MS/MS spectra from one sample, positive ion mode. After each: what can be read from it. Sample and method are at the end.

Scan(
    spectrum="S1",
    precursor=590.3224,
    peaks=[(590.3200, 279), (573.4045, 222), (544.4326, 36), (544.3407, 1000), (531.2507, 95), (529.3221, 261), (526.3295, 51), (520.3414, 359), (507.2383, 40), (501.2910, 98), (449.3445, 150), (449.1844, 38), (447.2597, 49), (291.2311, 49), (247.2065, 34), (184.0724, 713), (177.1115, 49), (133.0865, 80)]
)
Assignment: Composition C30H50NNaO7P+; not identified further. This ion alone may not settle the call. RT = 1.3 min

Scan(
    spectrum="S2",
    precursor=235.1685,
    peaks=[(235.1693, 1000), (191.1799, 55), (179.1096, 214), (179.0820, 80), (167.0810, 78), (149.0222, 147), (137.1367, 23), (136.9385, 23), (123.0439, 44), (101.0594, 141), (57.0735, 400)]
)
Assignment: Likely formula C15H22O2 ([M+H]+, ion C15H23O2+). RT = 1.1 min

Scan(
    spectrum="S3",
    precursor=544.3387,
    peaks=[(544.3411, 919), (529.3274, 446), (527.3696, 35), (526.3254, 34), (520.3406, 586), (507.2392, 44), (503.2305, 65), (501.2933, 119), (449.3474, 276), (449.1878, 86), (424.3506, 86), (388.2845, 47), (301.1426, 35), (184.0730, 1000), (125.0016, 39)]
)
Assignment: Likely formula C28H50NO7P ([M+H]+, ion C28H51NO7P+). RT = 1.3 min

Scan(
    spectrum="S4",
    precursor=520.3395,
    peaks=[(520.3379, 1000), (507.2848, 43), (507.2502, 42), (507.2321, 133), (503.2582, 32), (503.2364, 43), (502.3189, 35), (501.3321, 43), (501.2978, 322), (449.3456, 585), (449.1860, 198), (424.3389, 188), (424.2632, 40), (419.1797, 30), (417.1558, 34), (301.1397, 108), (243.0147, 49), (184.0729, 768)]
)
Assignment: Tentatively the lipid LPC 18:2 (C26H50NO7P, [M+H]+). RT = 1.3 min

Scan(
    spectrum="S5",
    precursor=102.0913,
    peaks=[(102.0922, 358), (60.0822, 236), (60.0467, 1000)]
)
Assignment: Ion formula probably C5H12NO+. RT = 1.1 min

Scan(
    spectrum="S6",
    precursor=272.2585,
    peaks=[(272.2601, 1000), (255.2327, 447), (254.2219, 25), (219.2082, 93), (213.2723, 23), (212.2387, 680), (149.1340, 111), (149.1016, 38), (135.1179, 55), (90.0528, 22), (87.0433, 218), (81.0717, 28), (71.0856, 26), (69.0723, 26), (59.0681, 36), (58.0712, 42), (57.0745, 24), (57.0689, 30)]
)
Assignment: Precursor loses NH3 to 255.2327. Fragments with one fitting formula: 87.0433 C4H7O2+. RT = 1.2 min

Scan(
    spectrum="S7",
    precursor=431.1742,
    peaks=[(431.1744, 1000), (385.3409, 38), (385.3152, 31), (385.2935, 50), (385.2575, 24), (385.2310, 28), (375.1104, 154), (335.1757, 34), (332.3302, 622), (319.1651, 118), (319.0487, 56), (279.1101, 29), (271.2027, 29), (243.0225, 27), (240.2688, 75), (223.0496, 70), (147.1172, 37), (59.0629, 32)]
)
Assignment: Precursor loses C4H8 to 375.1104. Fragments with one fitting formula: 147.1172 C11H15+. RT = 1.3 min

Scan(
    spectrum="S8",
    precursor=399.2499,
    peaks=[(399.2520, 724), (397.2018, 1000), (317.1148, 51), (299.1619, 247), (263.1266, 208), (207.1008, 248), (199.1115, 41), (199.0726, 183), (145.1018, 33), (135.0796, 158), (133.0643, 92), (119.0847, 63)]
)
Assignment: Ion formula probably C18H40O7P+. This scan alone may not settle the call. RT = 1.2 min

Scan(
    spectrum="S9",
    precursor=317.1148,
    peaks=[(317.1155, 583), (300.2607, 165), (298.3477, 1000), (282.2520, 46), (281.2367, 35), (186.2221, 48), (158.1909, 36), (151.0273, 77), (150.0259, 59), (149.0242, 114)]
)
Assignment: Composition C16H22KO4+; not identified further. This scan alone may not settle the call. Some main peaks are unassigned, so the spectrum may be mixed. RT = 1.1 min

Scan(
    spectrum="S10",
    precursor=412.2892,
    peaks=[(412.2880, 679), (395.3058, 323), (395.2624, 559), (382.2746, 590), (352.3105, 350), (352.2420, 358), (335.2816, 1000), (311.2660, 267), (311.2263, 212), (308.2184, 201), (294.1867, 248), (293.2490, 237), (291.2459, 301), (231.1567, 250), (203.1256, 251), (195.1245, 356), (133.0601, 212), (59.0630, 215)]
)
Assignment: Precursor loses NH3 to 395.2624. RT = 1.2 min

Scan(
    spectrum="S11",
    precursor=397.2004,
    peaks=[(397.2014, 1000, "C24H29O5+ precursor"), (337.2185, 49), (299.2569, 40), (274.2739, 71), (263.1273, 293, "C15H19O4+"), (207.1014, 308, "C12H15O3+"), (199.1113, 66, "C14H15O+"), (171.1167, 41, "C13H15+"), (157.1009, 37, "C12H13+"), (149.0953, 55, "C10H13O+"), (145.1007, 35, "C11H13+"), (135.0802, 339, "C9H11O+"), (133.1013, 32, "C10H13+"), (133.0642, 172, "C9H9O+"), (129.0544, 41, "C6H9O3+"), (119.0854, 242, "C9H11+"), (107.0857, 66, "C8H11+"), (101.0236, 44, "C4H5O3+")]
)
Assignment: Ion formula probably C24H29O5+. Estimated probability 0.58. RT = 1.2 min.
Structure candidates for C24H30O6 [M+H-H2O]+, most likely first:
Dimethyldibenzylidene sorbitol, Cc1ccc(C2OC3COC(c4ccc(C)c(C)c4)OC3C(C(O)CO)O2)cc1C 0.10
Cc1cc(C)cc(C2OC3COC(c4cc(C)cc(C)c4)OC3C(C(O)CO)O2)c1 0.03
other 0.87

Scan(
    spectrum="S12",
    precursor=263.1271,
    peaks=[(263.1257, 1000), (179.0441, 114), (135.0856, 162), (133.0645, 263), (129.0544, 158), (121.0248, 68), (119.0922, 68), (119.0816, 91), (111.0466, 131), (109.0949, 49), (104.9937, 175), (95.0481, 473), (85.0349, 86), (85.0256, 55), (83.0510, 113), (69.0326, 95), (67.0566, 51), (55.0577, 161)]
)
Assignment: Ion formula probably C15H19O4+. RT = 1.1 min

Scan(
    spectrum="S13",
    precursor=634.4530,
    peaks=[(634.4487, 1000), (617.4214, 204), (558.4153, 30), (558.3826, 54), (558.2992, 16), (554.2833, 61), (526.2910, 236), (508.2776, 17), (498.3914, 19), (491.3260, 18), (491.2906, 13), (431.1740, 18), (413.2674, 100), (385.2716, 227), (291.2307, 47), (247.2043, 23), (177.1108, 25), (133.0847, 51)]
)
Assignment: Ion formula probably C33H64NO10+. This scan alone may not settle the call. RT = 1.3 min

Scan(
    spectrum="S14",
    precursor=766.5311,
    peaks=[(766.5293, 1000, "C39H76NO13+ precursor"), (749.5072, 81, "C39H73O13+ (NH3 lost)"), (722.5060, 863, "C37H72NO12+ (C2H4O lost)"), (705.4832, 101), (678.4775, 482, "C35H68NO11+ (C4H8O2 lost)"), (661.4543, 59), (590.4238, 99, "C31H60NO9+"), (590.3301, 35), (573.4038, 29), (544.3441, 60), (291.2304, 75, "C19H31O2+"), (177.1110, 31), (133.0850, 33)]
)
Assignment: Ion formula probably C39H76NO13+. Estimated probability 0.70. RT = 1.3 min

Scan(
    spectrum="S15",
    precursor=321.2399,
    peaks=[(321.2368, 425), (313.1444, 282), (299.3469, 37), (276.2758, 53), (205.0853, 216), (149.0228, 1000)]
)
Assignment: Composition C18H34NaO3+; not identified further. This ion alone may not settle the call. RT = 1.1 min

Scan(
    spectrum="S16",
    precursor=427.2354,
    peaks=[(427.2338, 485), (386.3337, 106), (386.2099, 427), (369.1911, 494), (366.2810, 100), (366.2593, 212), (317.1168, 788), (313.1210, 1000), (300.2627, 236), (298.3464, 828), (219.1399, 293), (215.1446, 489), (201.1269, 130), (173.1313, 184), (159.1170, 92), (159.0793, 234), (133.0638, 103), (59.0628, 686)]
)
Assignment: Fragments with one fitting formula: 173.1313 C13H17+, 159.1170 C12H15+. RT = 1.1 min

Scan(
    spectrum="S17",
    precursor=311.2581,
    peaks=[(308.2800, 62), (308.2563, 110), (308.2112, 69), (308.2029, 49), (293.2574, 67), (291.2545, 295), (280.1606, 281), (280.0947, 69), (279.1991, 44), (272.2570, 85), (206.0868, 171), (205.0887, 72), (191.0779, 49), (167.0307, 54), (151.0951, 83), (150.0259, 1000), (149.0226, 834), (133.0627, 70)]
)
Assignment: Ion formula probably C19H35O3+. Some main peaks are unassigned, so the spectrum may be mixed. RT = 1.2 min

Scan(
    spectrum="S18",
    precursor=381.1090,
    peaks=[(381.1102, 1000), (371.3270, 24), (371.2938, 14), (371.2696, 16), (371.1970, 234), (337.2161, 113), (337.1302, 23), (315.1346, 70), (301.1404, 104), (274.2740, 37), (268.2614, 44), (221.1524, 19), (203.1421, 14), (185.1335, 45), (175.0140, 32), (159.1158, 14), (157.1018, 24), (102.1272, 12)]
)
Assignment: Fragments with one fitting formula: 159.1158 C12H15+, 102.1272 C6H16N+. RT = 1.0 min

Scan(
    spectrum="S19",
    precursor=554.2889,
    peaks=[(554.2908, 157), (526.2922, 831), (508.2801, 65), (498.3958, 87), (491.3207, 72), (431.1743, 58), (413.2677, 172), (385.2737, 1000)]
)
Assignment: Precursor loses CO to 526.2922, C2H8NO4P to 413.2677. RT = 1.3 min

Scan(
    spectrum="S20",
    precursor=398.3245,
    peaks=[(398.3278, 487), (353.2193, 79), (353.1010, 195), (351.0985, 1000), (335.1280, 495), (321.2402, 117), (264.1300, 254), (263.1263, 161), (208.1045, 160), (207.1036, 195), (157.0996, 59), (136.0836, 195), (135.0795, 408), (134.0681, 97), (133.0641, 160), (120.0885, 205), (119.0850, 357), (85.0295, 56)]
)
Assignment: Fragments with one fitting formula: 119.0850 C9H11+. RT = 1.1 min

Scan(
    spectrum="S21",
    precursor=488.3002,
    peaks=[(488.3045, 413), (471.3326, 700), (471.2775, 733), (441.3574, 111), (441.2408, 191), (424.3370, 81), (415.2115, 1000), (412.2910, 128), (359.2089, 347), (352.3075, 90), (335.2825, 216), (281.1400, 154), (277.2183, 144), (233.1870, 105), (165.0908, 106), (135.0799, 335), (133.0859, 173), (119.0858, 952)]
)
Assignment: Fragments with one fitting formula: 133.0859 C6H13O3+, 119.0858 C9H11+. Possible markers: 133.0859 (polyethylene glycol unit). RT = 1.2 min

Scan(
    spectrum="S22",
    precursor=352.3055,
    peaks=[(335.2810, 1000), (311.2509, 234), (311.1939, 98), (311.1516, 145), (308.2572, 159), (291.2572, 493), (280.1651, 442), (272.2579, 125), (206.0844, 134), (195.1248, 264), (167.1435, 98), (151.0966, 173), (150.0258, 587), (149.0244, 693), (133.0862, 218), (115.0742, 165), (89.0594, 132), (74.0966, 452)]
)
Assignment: Fragments with one fitting formula: 133.0862 C6H13O3+, 89.0594 C4H9O2+, 74.0966 C4H12N+. Possible markers: 133.0862 (polyethylene glycol unit). RT = 1.2 min

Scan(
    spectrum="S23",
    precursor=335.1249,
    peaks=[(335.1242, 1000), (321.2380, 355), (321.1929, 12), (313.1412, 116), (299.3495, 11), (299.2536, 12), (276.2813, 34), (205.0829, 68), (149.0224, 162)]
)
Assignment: Ion formula probably C16H24KO5+. This ion alone may not settle the call. RT = 1.1 min

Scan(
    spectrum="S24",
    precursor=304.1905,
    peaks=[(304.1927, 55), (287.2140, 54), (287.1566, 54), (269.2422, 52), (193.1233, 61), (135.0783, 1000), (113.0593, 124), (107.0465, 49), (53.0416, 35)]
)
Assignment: Ion formula probably C18H26NO3+. This scan alone may not settle the call. Some main peaks are unassigned, so the spectrum may be mixed. RT = 1.3 min

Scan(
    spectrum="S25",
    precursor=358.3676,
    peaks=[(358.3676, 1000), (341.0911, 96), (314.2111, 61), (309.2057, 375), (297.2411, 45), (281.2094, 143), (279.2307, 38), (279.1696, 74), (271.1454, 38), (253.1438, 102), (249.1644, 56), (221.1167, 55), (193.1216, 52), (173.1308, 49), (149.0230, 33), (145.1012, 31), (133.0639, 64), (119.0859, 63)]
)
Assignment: Fragments with one fitting formula: 145.1012 C11H13+, 119.0859 C9H11+. RT = 1.3 min

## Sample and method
Species: Mus musculus
Run details: sex: female; method: QTOF positive mode; time: 1 year old; material: retinal tissue
Title: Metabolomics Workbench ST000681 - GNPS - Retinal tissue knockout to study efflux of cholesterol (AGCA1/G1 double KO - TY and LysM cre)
